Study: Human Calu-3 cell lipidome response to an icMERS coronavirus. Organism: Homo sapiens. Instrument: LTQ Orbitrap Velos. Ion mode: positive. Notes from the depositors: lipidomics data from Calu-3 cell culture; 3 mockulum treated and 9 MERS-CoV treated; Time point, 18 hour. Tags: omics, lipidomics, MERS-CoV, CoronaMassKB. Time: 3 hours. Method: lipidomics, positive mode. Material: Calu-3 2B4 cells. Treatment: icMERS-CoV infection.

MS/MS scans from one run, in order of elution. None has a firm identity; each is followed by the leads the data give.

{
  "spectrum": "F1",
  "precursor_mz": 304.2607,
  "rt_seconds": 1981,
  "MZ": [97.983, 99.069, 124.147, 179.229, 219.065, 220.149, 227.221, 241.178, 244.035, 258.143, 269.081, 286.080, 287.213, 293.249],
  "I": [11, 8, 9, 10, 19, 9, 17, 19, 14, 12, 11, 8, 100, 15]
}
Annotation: Best ion formula, uncertain: C18H35NNaO+. Another ion of the same compound would help confirm this. Much of the strong signal is not assigned to this ion.

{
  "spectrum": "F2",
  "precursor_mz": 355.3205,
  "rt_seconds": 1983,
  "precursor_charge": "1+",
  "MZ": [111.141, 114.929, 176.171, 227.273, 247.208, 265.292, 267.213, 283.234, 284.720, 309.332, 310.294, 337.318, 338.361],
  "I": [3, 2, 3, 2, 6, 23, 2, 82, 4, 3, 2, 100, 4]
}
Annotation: Best ion formula, uncertain: C22H43O3+. A better scan would help confirm this. Much of the strong signal is not assigned to this ion.

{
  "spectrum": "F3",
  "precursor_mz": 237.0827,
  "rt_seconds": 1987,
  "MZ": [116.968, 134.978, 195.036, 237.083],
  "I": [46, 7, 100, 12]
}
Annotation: Likely calcium adduct ion: CaC8H21O3S+. Confidence 0.93.

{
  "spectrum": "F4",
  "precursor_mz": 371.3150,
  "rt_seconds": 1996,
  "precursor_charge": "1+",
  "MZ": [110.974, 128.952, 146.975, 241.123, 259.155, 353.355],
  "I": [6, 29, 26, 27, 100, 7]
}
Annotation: Composition C22H43O4+; not identified further. A better scan would help confirm this. Much of the strong signal is not assigned to this ion.

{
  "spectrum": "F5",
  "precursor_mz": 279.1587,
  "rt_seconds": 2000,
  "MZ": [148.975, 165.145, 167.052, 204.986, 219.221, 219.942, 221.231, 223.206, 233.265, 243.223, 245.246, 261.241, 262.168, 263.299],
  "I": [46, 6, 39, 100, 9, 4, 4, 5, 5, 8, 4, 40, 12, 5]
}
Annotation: Composition C16H23O4+; not identified further. A better scan would help confirm this. Much of the strong signal is not assigned to this ion.

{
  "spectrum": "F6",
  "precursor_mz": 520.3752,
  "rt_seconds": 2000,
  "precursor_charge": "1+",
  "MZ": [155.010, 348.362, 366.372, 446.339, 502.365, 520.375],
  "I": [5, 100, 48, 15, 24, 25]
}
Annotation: Likely the lipid LPC O-19:2 (C27H54NO6P, [M+H]+). Confidence 0.81.
Annotated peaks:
- 520.375 = C27H55NO6P+ (precursor)
- 502.365 = C27H53NO5P+ (loss of H2O)
- 446.339 = C24H49NO4P+ (loss of C3H6O2)
- 366.372 = C24H48NO+ (loss of C3H7O5P)
- 348.362 = C24H46N+ (loss of C3H9O6P)
- 155.010 = C3H8O5P+

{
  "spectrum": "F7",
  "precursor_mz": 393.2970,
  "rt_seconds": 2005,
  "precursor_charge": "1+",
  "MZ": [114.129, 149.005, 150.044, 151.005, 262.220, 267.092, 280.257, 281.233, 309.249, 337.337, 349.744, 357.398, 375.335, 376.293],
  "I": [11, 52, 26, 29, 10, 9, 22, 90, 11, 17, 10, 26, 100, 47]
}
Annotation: Best ion formula, uncertain: C22H42NaO4+. Another ion of the same compound would help confirm this.

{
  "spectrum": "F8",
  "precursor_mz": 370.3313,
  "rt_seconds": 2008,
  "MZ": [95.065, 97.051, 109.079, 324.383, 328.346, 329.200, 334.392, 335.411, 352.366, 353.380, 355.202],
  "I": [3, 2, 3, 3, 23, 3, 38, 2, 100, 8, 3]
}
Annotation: Composition C22H44NO3+; not identified further. A better scan would help confirm this. Much of the strong signal is not assigned to this ion.

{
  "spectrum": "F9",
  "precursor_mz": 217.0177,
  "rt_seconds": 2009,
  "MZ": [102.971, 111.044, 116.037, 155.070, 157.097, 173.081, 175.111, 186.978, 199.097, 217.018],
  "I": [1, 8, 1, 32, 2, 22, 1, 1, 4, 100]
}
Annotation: Small ions: 111.044 C6H7O2+. No formula scored well. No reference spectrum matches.

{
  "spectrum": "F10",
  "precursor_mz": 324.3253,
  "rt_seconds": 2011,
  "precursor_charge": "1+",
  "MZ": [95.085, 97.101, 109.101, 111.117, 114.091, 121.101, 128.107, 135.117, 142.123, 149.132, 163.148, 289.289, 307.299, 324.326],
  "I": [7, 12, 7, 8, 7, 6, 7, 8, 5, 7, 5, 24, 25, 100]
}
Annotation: Likely formula C21H41NO ([M+H]+, ion C21H42NO+). Class: Fatty Acyls. Confidence 0.94.
Annotated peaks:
- 324.326 = C21H42NO+ (precursor)
- 307.299 = C21H39O+ (loss of NH3)
- 289.289 = C21H37+ (loss of H2O + NH3)
- 163.148 = C12H19+ (loss of C9H23NO)
- 149.132 = C11H17+ (loss of C10H25NO)
- 142.123 = C8H16NO+ (loss of C13H26)
- 135.117 = C10H15+ (loss of C11H27NO)
- 128.107 = C7H14NO+ (loss of C14H28)
- 121.101 = C9H13+
- 114.091 = C6H12NO+
- 111.117 = C8H15+
- 109.101 = C8H13+
- 97.101 = C7H13+
- 95.085 = C7H11+

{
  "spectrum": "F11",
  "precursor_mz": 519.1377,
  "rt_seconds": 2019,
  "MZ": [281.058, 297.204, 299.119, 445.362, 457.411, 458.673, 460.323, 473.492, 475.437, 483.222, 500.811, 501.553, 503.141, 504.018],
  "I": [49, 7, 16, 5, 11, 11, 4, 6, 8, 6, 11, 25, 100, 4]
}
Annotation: Reads as siloxane background ion. A better scan would help confirm this. Confidence 0.93.

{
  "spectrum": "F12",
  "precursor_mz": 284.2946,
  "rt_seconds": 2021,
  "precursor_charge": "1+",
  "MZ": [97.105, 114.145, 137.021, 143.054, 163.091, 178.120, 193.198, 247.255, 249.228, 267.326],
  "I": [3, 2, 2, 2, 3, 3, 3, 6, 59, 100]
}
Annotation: Best ion formula, uncertain: C18H38NO+. Much of the strong signal is not assigned to this ion.

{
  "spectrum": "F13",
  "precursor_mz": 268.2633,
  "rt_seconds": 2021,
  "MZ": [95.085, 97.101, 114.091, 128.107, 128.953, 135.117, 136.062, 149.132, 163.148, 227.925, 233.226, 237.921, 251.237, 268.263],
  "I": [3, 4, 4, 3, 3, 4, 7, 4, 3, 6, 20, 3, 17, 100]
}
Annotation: Tentatively the lipid FA 17:1 amide (C17H33NO, [M+H]+). Confidence 0.56.
Annotated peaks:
- 268.263 = C17H34NO+ (precursor)
- 251.237 = C17H31O+ (loss of NH3)
- 233.226 = C17H29+ (loss of H2O + NH3)
- 135.117 = C10H15+ (loss of C7H19NO)
- 128.107 = C7H14NO+ (loss of C10H20)
- 114.091 = C6H12NO+ (loss of C11H22)
- 97.101 = C7H13+ (loss of C10H21NO)
- 95.085 = C7H11+ (loss of C10H23NO)

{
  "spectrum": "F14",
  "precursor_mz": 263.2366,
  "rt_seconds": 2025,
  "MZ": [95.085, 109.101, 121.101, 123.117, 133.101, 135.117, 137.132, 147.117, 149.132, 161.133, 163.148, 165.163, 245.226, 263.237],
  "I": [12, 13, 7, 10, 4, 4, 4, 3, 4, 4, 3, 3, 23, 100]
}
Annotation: Likely the lipid FA 18:2 (C18H32O2, [M+H-H2O]+). Confidence 0.71.
Annotated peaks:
- 263.237 = C18H31O+ (precursor)
- 245.226 = C18H29+ (loss of H2O)
- 165.163 = C12H21+ (loss of C6H10O)
- 163.148 = C12H19+ (loss of C6H12O)
- 161.133 = C12H17+ (loss of C6H14O)
- 149.132 = C11H17+ (loss of C7H14O)
- 147.117 = C11H15+ (loss of C7H16O)
- 137.132 = C10H17+ (loss of C8H14O)
- 135.117 = C10H15+ (loss of C8H16O)
- 133.101 = C10H13+ (loss of C8H18O)
- 123.117 = C9H15+ (loss of C9H16O)
- 121.101 = C9H13+ (loss of C9H18O)
- 109.101 = C8H13+ (loss of C10H18O)
- 95.085 = C7H11+ (loss of C11H20O)

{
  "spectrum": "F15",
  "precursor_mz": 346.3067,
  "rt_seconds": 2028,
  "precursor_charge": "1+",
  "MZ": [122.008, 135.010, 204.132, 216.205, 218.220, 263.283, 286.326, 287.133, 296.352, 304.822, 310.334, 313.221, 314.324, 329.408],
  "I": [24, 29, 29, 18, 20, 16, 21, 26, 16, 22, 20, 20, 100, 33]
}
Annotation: Composition C21H41NNaO+; not identified further. Another ion of the same compound would help confirm this. Much of the strong signal is not assigned to this ion.

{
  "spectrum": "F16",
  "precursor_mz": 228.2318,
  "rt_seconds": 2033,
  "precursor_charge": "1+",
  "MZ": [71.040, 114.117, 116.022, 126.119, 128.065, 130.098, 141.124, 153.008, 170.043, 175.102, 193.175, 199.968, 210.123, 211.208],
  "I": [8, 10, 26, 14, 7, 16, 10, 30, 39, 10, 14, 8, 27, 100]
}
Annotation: Best ion formula, uncertain: C14H30NO+. Much of the strong signal is not assigned to this ion.

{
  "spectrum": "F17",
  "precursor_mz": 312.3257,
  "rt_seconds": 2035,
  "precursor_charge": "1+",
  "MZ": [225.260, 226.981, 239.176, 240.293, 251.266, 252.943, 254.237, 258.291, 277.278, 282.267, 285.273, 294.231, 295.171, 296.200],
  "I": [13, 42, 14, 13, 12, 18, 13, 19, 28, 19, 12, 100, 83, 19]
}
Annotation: Best ion formula, uncertain: C20H42NO+. Much of the strong signal is not assigned to this ion.

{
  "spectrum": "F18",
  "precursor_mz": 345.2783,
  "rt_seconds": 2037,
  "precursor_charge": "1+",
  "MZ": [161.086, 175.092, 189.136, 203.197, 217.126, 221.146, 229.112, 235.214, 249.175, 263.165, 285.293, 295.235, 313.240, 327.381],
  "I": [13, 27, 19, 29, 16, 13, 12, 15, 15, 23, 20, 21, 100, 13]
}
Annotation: Composition C23H37O2+; not identified further. A better scan would help confirm this. Much of the strong signal is not assigned to this ion.

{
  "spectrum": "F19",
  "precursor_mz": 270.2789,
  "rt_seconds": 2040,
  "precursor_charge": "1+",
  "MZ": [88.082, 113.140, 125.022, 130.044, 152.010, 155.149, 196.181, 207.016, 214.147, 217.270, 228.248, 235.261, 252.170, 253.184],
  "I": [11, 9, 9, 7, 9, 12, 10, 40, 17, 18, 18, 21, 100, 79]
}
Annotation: Best ion formula, uncertain: C17H36NO+. A better scan would help confirm this. Much of the strong signal is not assigned to this ion.

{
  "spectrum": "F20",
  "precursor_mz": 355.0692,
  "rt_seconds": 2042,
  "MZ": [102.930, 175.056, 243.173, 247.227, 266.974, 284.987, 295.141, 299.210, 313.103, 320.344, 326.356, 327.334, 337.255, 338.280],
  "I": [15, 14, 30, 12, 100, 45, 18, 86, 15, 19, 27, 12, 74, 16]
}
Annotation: Reads as siloxane background ion. A better scan would help confirm this. Confidence 0.93.

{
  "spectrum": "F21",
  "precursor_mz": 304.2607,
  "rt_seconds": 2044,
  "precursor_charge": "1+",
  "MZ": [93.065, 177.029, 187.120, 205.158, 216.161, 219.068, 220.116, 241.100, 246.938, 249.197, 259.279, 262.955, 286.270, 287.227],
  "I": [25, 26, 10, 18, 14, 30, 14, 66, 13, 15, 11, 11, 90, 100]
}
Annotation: Composition C18H35NNaO+; not identified further. Another ion of the same compound would help confirm this. Much of the strong signal is not assigned to this ion.

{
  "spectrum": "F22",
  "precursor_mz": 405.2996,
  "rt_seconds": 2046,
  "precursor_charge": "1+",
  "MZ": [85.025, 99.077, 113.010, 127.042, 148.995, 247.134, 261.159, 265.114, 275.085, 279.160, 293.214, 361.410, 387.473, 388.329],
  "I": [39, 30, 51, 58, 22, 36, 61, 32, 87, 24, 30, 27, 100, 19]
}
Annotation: Best ion formula, uncertain: C25H41O4+. A better scan would help confirm this. Much of the strong signal is not assigned to this ion.

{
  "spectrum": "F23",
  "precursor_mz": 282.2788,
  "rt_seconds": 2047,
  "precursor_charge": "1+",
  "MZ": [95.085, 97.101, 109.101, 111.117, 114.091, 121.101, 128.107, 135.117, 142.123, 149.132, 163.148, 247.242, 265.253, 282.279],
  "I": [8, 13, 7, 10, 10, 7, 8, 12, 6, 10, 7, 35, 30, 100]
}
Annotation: Tentatively the lipid FA 18:1 amide (C18H35NO, [M+H]+). Confidence 0.61.
Annotated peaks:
- 282.279 = C18H36NO+ (precursor)
- 265.253 = C18H33O+ (loss of NH3)
- 247.242 = C18H31+ (loss of H2O + NH3)
- 149.132 = C11H17+ (loss of C7H19NO)
- 142.123 = C8H16NO+ (loss of C10H20)
- 135.117 = C10H15+ (loss of C8H21NO)
- 128.107 = C7H14NO+ (loss of C11H22)
- 121.101 = C9H13+ (loss of C9H23NO)
- 114.091 = C6H12NO+ (loss of C12H24)
- 111.117 = C8H15+ (loss of C10H21NO)
- 109.101 = C8H13+ (loss of C10H23NO)
- 97.101 = C7H13+ (loss of C11H23NO)
- 95.085 = C7H11+ (loss of C11H25NO)

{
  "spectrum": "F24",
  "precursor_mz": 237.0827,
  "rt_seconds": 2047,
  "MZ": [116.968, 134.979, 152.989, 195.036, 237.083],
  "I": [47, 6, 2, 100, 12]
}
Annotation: Likely calcium adduct ion: CaC8H21O3S+. Confidence 0.93.

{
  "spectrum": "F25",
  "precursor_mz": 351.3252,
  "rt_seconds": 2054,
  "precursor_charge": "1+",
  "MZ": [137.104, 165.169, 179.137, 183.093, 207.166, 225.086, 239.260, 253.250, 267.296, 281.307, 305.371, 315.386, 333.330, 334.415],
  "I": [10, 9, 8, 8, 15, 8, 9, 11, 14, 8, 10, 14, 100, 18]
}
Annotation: Composition C23H43O2+; not identified further. A better scan would help confirm this. Much of the strong signal is not assigned to this ion.

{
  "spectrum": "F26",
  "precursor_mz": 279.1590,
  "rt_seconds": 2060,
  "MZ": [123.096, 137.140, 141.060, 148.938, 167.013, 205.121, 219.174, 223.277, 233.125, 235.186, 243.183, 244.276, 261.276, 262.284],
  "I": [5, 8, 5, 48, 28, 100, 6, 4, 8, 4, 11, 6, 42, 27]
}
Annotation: Best ion formula, uncertain: C16H23O4+. Much of the strong signal is not assigned to this ion.

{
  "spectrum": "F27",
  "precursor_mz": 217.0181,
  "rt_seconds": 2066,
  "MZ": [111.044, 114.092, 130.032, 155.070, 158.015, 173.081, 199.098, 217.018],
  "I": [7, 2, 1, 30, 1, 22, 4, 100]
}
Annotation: Small ions: 111.044 C6H7O2+. No formula scored well. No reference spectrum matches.

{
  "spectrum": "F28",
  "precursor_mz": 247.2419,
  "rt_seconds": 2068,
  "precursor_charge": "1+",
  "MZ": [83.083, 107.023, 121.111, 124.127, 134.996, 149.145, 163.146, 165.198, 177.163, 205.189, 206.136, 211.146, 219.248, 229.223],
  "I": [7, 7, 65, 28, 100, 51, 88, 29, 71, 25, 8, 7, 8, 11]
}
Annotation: Composition C18H31+; not identified further. A better scan would help confirm this. Much of the strong signal is not assigned to this ion.

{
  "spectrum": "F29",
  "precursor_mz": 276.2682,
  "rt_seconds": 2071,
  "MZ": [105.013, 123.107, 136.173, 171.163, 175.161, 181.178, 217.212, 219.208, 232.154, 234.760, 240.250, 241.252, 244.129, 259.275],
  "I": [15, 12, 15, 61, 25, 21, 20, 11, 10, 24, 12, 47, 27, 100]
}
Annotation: Composition C19H34N+; not identified further. A better scan would help confirm this. Much of the strong signal is not assigned to this ion.
